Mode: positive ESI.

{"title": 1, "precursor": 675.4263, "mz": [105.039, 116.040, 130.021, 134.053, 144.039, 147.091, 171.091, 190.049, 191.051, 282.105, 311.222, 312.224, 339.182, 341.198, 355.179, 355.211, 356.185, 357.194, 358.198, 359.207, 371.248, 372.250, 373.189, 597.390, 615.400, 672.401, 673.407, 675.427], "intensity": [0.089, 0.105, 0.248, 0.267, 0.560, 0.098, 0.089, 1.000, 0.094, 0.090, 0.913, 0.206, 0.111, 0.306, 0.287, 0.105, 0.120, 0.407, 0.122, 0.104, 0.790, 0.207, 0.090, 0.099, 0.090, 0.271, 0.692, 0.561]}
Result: Ion formula probably C42H59O7+. A better scan would help confirm this. Eluted at 6.8 min.

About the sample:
Sample origin: Sarcophyton glaucum
Acquired on: maXis
Preparation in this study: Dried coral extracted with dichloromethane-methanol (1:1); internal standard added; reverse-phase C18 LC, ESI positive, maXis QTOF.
Material: soft coral tissue, dried
Extract: dichloromethane-methanol (1:1)
Genotype: clade F
Method: C18 reverse phase, ESI positive, maXis
Latitude and longitude as deposited: 7.18 N, 134.36 E
Title: Sarcophyton coral samples from Palau
